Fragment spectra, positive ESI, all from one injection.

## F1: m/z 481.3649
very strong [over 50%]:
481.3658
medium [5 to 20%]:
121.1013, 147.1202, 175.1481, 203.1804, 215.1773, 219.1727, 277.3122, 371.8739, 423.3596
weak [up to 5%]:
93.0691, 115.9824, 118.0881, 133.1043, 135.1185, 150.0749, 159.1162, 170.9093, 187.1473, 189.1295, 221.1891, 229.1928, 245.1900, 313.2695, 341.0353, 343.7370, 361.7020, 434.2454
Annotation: Ion formula C30H50NaO3+; adduct and structure open. This scan alone may not settle the call. Eluted at 441 s.

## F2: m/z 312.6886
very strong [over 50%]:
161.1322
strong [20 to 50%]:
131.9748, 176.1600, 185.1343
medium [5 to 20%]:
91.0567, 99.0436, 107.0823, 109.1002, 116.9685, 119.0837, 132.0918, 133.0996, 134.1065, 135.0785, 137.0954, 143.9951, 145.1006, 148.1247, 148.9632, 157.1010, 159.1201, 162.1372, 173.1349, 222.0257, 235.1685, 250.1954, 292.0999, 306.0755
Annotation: Not annotated. Eluted at 450 s.

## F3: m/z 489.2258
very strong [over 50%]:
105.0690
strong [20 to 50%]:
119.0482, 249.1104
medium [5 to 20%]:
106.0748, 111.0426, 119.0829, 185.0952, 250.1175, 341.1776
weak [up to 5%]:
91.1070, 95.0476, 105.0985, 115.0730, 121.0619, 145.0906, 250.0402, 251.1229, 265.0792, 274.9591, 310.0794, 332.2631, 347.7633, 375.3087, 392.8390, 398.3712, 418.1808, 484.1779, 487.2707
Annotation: Ion formula probably C30H33O6+. Another ion of the same compound would help confirm this. Eluted at 451 s.
Peaks:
  m/z 105.0690 C8H9+
  m/z 119.0482 C8H7O+
  m/z 185.0952 C13H13O+

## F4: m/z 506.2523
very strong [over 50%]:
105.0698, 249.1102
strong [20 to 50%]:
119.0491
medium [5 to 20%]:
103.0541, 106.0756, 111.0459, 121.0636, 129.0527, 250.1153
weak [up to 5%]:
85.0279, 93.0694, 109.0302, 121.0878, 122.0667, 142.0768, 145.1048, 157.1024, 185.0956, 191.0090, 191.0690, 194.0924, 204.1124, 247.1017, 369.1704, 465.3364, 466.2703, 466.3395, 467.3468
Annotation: Fragments with one fitting formula: 105.0698 C8H9+, 103.0541 C8H7+. Eluted at 452 s.

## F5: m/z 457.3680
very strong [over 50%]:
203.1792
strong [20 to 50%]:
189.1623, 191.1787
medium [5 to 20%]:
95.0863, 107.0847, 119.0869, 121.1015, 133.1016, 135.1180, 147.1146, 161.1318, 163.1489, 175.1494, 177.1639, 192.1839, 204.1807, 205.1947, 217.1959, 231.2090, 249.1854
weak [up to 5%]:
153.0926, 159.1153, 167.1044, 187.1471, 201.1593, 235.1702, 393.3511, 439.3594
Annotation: [M+H]+ of C30H48O3; a weak lead is Oleanolic acid, CC1(C)CCC2(C(=O)O)CCC3(C)C(=CCC4C5(C)CCC(O)C(C)(C)C5CCC43C)C2C1 or something close to it. Eluted at 457 s.
Possible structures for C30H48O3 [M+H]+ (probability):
  Oleanolic acid, CC1(C)CCC2(C(=O)O)CCC3(C)C(=CCC4C5(C)CCC(O)C(C)(C)C5CCC43C)C2C1: 0.21
  Ursolic acid, CC1CCC2(C(=O)O)CCC3(C)C(=CCC4C5(C)CCC(O)C(C)(C)C5CCC43C)C2C1C: 0.12
  Katonic acid, CC1(C(=O)O)CCC2(C)CCC3(C)C(=CCC4C5(C)CCC(O)C(C)(C)C5CCC43C)C2C1: 0.07
  Ursolic acid (Malol), CC1CC(C(=O)O)C2CCC3(C)C(=CCC4C5(C)CCC(O)C(C)(C)C5CCC43C)C2C1C: 0.05
  Oleanolic Acid (Caryophyllin), CC1(C)CC(C(=O)O)C2CCC3(C)C(=CCC4C5(C)CCC(O)C(C)(C)C5CCC43C)C2C1: 0.05
  something else: 0.50
Peaks:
  m/z 95.0863 C7H11+
  m/z 107.0847 C8H11+
  m/z 121.1015 C9H13+
  m/z 133.1016 C10H13+
  m/z 161.1318 C12H17+
  m/z 163.1489 C12H19+
  m/z 177.1639 C13H21+
  m/z 191.1787 C14H23+
  m/z 203.1792 C15H23+
  m/z 205.1947 C15H25+
  m/z 249.1854 C16H25O2+

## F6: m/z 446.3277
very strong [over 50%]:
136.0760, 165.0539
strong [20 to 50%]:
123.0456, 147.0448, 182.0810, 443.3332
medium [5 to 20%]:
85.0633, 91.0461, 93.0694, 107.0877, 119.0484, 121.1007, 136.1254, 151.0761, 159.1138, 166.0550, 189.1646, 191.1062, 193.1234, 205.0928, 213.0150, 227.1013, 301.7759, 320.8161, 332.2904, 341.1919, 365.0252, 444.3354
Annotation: Ion formula C27H44NO4+; adduct and structure open. This scan alone may not settle the call. Eluted at 457 s.
Peaks:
  m/z 93.0694 C7H9+
  m/z 119.0484 C8H7O+
  m/z 121.1007 C9H13+
  m/z 136.0760 C8H10NO+
  m/z 147.0448 C9H7O2+
  m/z 151.0761 C9H11O2+
  m/z 165.0539 C9H9O3+
  m/z 182.0810 C9H12NO3+
  m/z 191.1062 C12H15O2+

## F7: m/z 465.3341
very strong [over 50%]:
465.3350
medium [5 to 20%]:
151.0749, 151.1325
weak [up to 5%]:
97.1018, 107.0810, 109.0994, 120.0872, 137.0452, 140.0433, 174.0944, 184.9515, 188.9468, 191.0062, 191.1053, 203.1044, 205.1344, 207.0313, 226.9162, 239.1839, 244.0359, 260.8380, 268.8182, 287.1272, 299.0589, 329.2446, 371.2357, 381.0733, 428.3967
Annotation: Ion formula probably C29H46NaO3+. This scan alone may not settle the call. Eluted at 459 s.

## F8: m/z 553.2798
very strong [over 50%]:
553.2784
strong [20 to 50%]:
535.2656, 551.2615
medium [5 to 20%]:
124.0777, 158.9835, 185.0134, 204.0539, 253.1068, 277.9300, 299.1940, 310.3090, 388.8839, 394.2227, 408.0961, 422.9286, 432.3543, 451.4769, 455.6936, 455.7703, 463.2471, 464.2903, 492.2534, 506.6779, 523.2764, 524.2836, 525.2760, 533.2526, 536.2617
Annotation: Ion formula probably C32H41O8+. Eluted at 463 s.

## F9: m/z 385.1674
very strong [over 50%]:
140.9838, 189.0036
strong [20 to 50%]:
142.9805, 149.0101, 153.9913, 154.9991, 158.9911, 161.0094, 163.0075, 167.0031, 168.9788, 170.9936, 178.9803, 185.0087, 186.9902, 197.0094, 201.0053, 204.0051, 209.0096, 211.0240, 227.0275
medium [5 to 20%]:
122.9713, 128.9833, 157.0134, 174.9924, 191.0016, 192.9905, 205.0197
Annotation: Reads as metal adduct ion. Eluted at 466 s.

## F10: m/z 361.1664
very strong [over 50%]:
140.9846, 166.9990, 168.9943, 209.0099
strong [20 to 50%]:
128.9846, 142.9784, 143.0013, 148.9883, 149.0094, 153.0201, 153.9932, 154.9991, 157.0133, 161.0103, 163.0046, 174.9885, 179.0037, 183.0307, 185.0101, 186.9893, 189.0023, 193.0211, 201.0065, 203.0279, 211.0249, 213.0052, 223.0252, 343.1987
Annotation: Reads as metal adduct ion. This scan alone may not settle the call. Eluted at 471 s.

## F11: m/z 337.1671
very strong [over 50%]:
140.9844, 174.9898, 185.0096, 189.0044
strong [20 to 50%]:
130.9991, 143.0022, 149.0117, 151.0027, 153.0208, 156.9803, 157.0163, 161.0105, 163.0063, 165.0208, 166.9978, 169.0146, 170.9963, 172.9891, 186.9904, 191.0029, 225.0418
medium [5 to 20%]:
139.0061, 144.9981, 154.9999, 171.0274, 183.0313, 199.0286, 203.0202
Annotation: Reads as metal adduct ion. Eluted at 476 s.

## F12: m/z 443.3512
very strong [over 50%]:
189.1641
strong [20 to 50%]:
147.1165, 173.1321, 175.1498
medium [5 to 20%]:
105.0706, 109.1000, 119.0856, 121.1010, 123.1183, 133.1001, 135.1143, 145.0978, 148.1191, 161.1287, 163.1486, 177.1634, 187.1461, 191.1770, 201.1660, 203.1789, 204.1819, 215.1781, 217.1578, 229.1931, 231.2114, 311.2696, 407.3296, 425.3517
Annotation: Ion formula C29H47O3+; adduct and structure open. This scan alone may not settle the call. Eluted at 481 s.
Possible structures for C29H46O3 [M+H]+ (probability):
  CC(=O)C1CCC2(C=O)CCC3(C)C(CCC4C5(C)CCC(O)C(C)(C)C5CCC43C)C12: 0.17
  C=C(C)C1CCC2(C(=O)O)CCC3C(CCC4C3(C)CCC3C(C)(C)C(O)CCC34C)C12: 0.07
  something else: 0.76
Peaks:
  m/z 105.0706 C8H9+
  m/z 119.0856 C9H11+
  m/z 121.1010 C9H13+
  m/z 133.1001 C10H13+
  m/z 147.1165 C11H15+
  m/z 163.1486 C12H19+
  m/z 173.1321 C13H17+
  m/z 177.1634 C13H21+
  m/z 189.1641 C14H21+
  m/z 203.1789 C15H23+
  m/z 217.1578 C15H21O+
  m/z 231.2114 C17H27+
  m/z 407.3296 C29H43O+ (2 H2O lost)

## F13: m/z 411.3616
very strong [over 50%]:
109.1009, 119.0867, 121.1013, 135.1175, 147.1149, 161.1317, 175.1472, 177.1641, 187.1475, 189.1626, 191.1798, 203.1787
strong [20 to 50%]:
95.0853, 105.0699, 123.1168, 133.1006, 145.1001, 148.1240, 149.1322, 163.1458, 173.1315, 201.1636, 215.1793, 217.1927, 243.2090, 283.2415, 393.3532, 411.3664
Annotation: Ion C29H47O+, likely [M+H]+ of C29H46O; structure open. Eluted at 485 s.
Possible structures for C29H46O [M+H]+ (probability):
  CC1(C)CCC2CCC3(C)C(=CCC4C5(C)CCC(=O)C(C)(C)C5CCC43C)C2C1: 0.29
  CC1CCC2(C)CCC3(C)C(=CCC4C5(C)CCC(=O)C(C)C5CCC43C)C2C1C: 0.03
  something else: 0.68
Peaks:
  m/z 95.0853 C7H11+
  m/z 105.0699 C8H9+
  m/z 109.1009 C8H13+
  m/z 121.1013 C9H13+
  m/z 123.1168 C9H15+
  m/z 133.1006 C10H13+
  m/z 135.1175 C10H15+
  m/z 145.1001 C11H13+
  m/z 148.1240 C11H16+•
  m/z 149.1322 C11H17+
  m/z 161.1317 C12H17+
  m/z 173.1315 C13H17+
  m/z 175.1472 C13H19+
  m/z 177.1641 C13H21+
  m/z 187.1475 C14H19+
  m/z 189.1626 C14H21+
  m/z 191.1798 C14H23+
  m/z 201.1636 C15H21+
  m/z 203.1787 C15H23+
  m/z 215.1793 C16H23+
  m/z 283.2415 C21H31+
  m/z 411.3664 precursor

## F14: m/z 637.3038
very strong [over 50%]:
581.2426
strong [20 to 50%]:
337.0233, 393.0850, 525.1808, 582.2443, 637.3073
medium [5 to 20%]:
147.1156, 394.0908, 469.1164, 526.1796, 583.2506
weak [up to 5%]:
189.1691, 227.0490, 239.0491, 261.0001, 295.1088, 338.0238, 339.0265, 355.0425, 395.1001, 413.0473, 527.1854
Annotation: Ion formula probably C33H51O8P2+. Eluted at 485 s.
Possible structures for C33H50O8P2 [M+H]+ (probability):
  CC(C)(C)c1ccc(OP2(=O)OCC3(CO2)COP(=O)(Oc2ccc(C(C)(C)C)cc2C(C)(C)C)OC3)c(C(C)(C)C)c1: 0.47
  something else: 0.53
Peaks:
  m/z 337.0233 C11H15O8P2+
  m/z 393.0850 C15H23O8P2+
  m/z 469.1164 C21H27O8P2+
  m/z 525.1808 C25H35O8P2+
  m/z 581.2426 C29H43O8P2+ (C4H8 lost)
  m/z 637.3073 precursor

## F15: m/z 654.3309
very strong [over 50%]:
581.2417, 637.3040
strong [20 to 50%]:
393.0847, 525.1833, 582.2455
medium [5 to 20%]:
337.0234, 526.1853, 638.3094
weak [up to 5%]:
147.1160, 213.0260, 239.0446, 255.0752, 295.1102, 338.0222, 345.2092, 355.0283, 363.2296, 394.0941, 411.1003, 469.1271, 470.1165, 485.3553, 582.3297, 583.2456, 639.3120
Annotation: Ion formula probably C33H54NO8P2+. This spectrum alone may not be enough to confirm it. Eluted at 487 s.
Possible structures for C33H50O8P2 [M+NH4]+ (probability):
  CC(C)(C)c1ccc(OP2(=O)OCC3(CO2)COP(=O)(Oc2ccc(C(C)(C)C)cc2C(C)(C)C)OC3)c(C(C)(C)C)c1: 0.34
  something else: 0.66
Peaks:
  m/z 337.0234 C11H15O8P2+
  m/z 393.0847 C15H23O8P2+
  m/z 581.2417 C29H43O8P2+ (C4H11N lost)
  m/z 637.3040 C33H51O8P2+ (NH3 lost)

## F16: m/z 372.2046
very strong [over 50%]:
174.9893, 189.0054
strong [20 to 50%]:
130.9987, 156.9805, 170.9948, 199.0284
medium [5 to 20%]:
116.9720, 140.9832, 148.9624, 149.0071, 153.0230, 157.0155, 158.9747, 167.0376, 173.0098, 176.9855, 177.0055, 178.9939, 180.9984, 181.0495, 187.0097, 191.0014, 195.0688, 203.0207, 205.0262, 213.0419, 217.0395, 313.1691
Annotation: Unassigned. Eluted at 494 s.

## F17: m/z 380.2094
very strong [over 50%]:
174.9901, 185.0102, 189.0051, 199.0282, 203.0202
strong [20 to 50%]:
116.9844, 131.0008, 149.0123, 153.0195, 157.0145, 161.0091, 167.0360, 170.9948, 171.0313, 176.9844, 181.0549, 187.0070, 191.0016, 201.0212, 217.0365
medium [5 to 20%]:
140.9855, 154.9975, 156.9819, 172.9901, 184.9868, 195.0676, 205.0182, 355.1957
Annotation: Reads as metal adduct ion. Eluted at 503 s.

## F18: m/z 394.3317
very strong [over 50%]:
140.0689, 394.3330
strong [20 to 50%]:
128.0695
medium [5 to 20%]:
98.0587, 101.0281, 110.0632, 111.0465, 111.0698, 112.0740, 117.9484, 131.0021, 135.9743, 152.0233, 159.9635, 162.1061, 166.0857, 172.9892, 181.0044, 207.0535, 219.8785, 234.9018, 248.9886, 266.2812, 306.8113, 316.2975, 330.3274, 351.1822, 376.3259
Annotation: Ion formula probably C24H44NO3+. Eluted at 511 s.

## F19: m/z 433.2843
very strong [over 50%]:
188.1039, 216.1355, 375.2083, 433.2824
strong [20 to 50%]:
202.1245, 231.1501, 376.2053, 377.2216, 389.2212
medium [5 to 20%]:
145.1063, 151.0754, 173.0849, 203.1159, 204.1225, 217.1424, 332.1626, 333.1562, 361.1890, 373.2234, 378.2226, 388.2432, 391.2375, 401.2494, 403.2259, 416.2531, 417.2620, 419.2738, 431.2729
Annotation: Ion formula probably C28H37N2O2+. This scan alone may not settle the call. Eluted at 515 s.

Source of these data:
Organism: Mus musculus
Mass spectrometer: impact
Run details: health: healthy; extract: methanol-water (1:1); method: C18 RP-UHPLC, Bruker Maxis Impact, positive ESI; material: caecum tissue
Project: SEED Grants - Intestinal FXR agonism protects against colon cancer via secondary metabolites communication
Keywords: SEED Grants, Mouse, GNPS, Metabolomics
Accession: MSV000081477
